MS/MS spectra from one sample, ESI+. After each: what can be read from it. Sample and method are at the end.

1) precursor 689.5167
55.0547 0.04 = C4H7+ / 57.0705 0.04 = C4H9+ / 59.0496 0.37 = C3H7O+ / 67.0546 0.18 = C5H7+
69.0702 0.12 = C5H9+ / 71.0858 0.04 = C5H11+ / 81.0700 0.25 = C6H9+ / 83.0855 0.06 = C6H11+
87.0441 0.04 = C4H7O2+ / 89.0597 0.12 / 93.0697 0.06 = C7H9+ / 95.0855 0.31 = C7H11+
97.1013 0.11 = C7H13+ / 105.0699 0.03 = C8H9+ / 107.0855 0.05 = C8H11+ / 109.1012 0.18 = C8H13+
115.0755 0.03 = C6H11O2+ / 117.0910 0.04 = C6H13O2+ / 121.1010 0.21 / 123.1166 0.13 = C9H15+
133.0859 0.05 / 135.1166 0.23 = C10H15+ / 149.1328 0.05 = C11H17+ / 157.9941 0.03
163.1484 0.04 = C12H19+ / 175.1472 0.04 = C13H19+ / 177.1635 0.04 = C13H21+ / 264.9491 0.03
285.7685 0.03 / 371.3671 0.26 = C27H47+ / 372.3711 0.16 / 431.3895 0.04
447.3475 0.07 / 577.2203 0.03 / 609.3933 0.04 / 689.5202 1.00 = C36H74NaO10+ (precursor)
Annotation: [M+Na]+ of C36H74O10; a weak lead is CCCCCCCCCCCCOCC(C)OCC(C)OCC(C)OCC(C)OCC(C)OCC(C)OCCOCCOCCO or something close to it. This ion alone may not settle the call. (p = 0.51). It comes off at 537 s.

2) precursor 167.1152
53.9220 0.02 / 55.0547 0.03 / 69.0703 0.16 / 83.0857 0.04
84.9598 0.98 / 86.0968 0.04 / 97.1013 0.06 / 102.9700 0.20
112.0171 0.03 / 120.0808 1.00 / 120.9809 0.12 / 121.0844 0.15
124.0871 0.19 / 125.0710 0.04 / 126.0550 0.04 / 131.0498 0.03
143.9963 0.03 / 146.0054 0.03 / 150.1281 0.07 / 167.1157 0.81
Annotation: Small ions: 97.1013 C7H13+, 69.0703 C5H9+. It comes off at 538 s.

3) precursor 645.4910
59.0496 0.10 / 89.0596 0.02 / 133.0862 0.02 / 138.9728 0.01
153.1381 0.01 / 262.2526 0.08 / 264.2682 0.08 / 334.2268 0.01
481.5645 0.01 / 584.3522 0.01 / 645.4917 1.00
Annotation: Composition C34H70NaO9+; not identified further. This ion alone may not settle the call. It comes off at 538 s.

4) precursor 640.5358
57.0339 0.08 = C3H5O+ / 57.0703 0.23 = C4H9+ / 59.0496 0.17 = C3H7O+ / 69.0702 0.03
71.0858 0.20 = C5H11+ / 73.0649 0.04 / 81.0698 0.02 / 83.0856 0.03
85.1013 0.14 = C6H13+ / 87.0439 0.03 / 89.0597 1.00 / 97.1011 0.09 = C7H13+
109.1015 0.02 / 117.0908 0.11 = C6H13O2+ / 133.0859 0.46 / 175.0975 0.02
177.1121 0.15 / 303.1575 0.02 / 341.3398 0.02 / 428.3860 0.02
Annotation: [M+NH4]+ of C34H70O9; a weak lead is CCCCCCCCCCCCCCCCCCOCCOCCOCCOCCOCCOCCOCCOCCO or something close to it. (p = 0.61). It comes off at 539 s.
Ranked candidates for C34H70O9 [M+NH4]+: CCCCCCCCCCCCCCCCCCOCCOCCOCCOCCOCCOCCOCCOCCO, p=0.61; not listed, p=0.39

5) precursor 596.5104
55.0548 0.03 / 57.0704 0.22 = C4H9+ / 67.0545 0.03 / 69.0702 0.06 = C5H9+
71.0858 0.25 = C5H11+ / 73.0650 0.07 = C4H9O+ / 81.0699 0.06 = C6H9+ / 82.0653 0.05
83.0857 0.06 = C6H11+ / 85.1013 0.18 = C6H13+ / 87.0443 0.05 = C4H7O2+ / 89.0597 1.00
95.0854 0.05 = C7H11+ / 97.1013 0.07 = C7H13+ / 99.1169 0.03 / 111.1168 0.05 = C8H15+
117.0909 0.03 / 121.1010 0.04 / 133.0859 0.54 / 177.1121 0.13
221.1386 0.04 / 224.2380 0.07 = C15H30N+ / 225.2413 0.05 / 236.2372 0.62 = C16H30N+
237.2407 0.57 / 238.2439 0.07 / 254.2482 0.07 = C16H32NO+ / 255.2518 0.06
264.2685 0.05 = C18H34N+ / 265.2714 0.06 / 283.1747 0.03 / 327.2023 0.06 = C14H31O8+
385.3691 0.03 / 447.3453 0.05 / 577.5762 0.04 / 579.4829 0.03
Annotation: Composition C32H70NO8+; not identified further. This scan alone may not settle the call. (p = 0.95). It comes off at 539 s.

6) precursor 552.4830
56.9900 0.04 / 57.0704 0.17 = C4H9+ / 59.0496 0.05 = C3H7O+ / 69.0702 0.05 = C5H9+
71.0858 0.22 = C5H11+ / 81.0700 0.04 = C6H9+ / 83.0855 0.04 = C6H11+ / 85.1012 0.20 = C6H13+
89.0597 1.00 / 95.0856 0.09 = C7H11+ / 97.1012 0.06 = C7H13+ / 133.0859 0.38
177.1126 0.07 / 198.9209 0.03 / 233.0797 0.04 / 283.1732 0.05
Annotation: [M+NH4]+ of C30H62O7; a weak lead is CCCCCCCCCCCCCCCCCCOCCOCCOCCOCCOCCOCCO or something close to it. Class: Organooxygen compounds. (p = 0.65). It comes off at 542 s.
Ranked candidates for C30H62O7 [M+NH4]+: CCCCCCCCCCCCCCCCCCOCCOCCOCCOCCOCCOCCO, p=0.65; not listed, p=0.35

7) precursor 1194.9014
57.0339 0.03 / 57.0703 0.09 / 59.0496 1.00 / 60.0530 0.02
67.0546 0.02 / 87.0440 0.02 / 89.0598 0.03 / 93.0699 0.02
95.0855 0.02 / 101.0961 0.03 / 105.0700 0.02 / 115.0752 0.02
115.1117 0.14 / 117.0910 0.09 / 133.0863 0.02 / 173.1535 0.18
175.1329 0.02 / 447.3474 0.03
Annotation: Small ions: 117.0910 C6H13O2+, 59.0496 C3H7O+, 57.0703 C4H9+. It comes off at 546 s.

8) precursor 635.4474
57.0342 0.03 / 57.0705 0.11 = C4H9+ / 59.0496 1.00 = C3H7O+ / 81.0697 0.02
90.9766 0.02 / 101.0961 0.02 / 115.0750 0.02 / 115.1117 0.12 = C7H15O+
117.0909 0.13 = C6H13O2+ / 158.9637 0.03 / 171.1387 0.04 / 173.1538 0.18 = C10H21O2+
175.1333 0.03 / 202.8743 0.02 / 203.9318 0.02 / 226.9516 0.07
253.0674 0.02 / 430.7539 0.02 / 515.4066 0.04 / 575.4327 0.08 = C35H59O6+
635.4473 0.23 = C35H64NaO8+ (precursor)
Annotation: Best ion formula, uncertain: C35H64NaO8+. This scan alone may not settle the call. (p = 0.66). It comes off at 550 s.

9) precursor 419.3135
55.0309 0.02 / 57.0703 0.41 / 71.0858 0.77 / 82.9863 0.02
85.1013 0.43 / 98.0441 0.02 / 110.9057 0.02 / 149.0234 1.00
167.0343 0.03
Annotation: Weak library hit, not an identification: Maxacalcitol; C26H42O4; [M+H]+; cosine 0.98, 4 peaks. Tentative formulas, best first: C26H43O4+ (86% of fragment height). Small ions: 85.1013 C6H13+, 71.0858 C5H11+, 57.0703 C4H9+. It comes off at 552 s.

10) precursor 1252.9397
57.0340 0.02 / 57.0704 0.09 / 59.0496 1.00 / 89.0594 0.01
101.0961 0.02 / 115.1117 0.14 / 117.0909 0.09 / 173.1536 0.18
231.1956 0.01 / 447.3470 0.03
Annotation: Small ions: 59.0496 C3H7O+, 57.0704 C4H9+. It comes off at 555 s.

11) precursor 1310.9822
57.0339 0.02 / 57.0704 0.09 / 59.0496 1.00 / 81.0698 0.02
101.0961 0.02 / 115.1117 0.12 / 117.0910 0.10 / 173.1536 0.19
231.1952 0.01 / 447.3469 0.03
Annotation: Small ions: 59.0496 C3H7O+, 57.0704 C4H9+. It comes off at 562 s.

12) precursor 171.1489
58.0656 0.02 / 62.9821 0.07 / 72.0445 0.15 = C3H6NO+ / 84.0808 0.09 = C5H10N+
86.0965 0.20 = C5H12N+ / 89.0710 0.20 = C3H9N2O+ / 98.0965 0.02 / 100.0757 0.02
112.0765 0.02 / 112.1120 0.67 = C7H14N+ / 128.1068 0.24 = C7H14NO+ / 130.0610 0.03
171.1492 1.00 = C9H19N2O+ (precursor)
Annotation: C9H19N2O+; most likely C9H18N2O as [M+H]+. No structure assigned. (p = 0.85). It comes off at 562 s.

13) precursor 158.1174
56.0499 0.12 = C3H6N+ / 57.0703 0.05 = C4H9+ / 64.9777 0.02 / 69.0702 0.08 = C5H9+
70.0654 0.05 = C4H8N+ / 72.0810 0.05 = C4H10N+ / 84.0810 0.02 / 86.0965 0.37 = C5H12N+
87.0996 0.01 / 90.9766 1.00 / 98.0965 0.08 = C6H12N+ / 100.0755 0.01
102.0549 0.18 = C4H8NO2+ / 102.0913 0.14 = C5H12NO+ / 105.9352 0.01 / 112.1121 0.73 = C7H14N+
114.0916 0.02 / 116.0705 0.02 / 130.1226 0.07 = C7H16NO+ / 142.1225 0.05
158.1179 0.15 = C8H16NO2+ (precursor)
Annotation: C8H16NO2+; most likely C8H15NO2 as [M+H]+. No structure assigned. (p = 0.90). It comes off at 563 s.
Ranked candidates for C8H15NO2 [M+H]+: 2-(ethenylamino)-4-methylpentanoic acid, C=CNC(CC(C)C)C(=O)O, p=0.07; 2-methyl-4-(2-methylpropyl)-1,3-oxazolidin-5-one, CC(C)CC1NC(C)OC1=O, p=0.07; not listed, p=0.86

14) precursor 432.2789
58.9988 0.02 / 74.9938 0.02 / 87.0442 0.03 / 89.0597 1.00 = C4H9O2+ (piece *CCOCCO)
133.0859 0.67 / 134.0891 0.03 / 165.0553 0.03 / 177.1124 0.20 = C8H17O4+ (piece *CCOCCOCCOCCO)
219.2108 0.02 / 392.7240 0.02 / 415.2540 0.13 = C18H39O10+
Annotation: Likely Nonaethylene glycol, OCCOCCOCCOCCOCCOCCOCCOCCOCCO (C18H38O10, [M+NH4]+). (p = 0.87). It comes off at 565 s.
Ranked candidates for C18H38O10 [M+NH4]+: Nonaethylene glycol, OCCOCCOCCOCCOCCOCCOCCOCCOCCO, p=0.87; not listed, p=0.13

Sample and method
Sample origin: Homo sapiens
Acquired on: Q Exactive
Study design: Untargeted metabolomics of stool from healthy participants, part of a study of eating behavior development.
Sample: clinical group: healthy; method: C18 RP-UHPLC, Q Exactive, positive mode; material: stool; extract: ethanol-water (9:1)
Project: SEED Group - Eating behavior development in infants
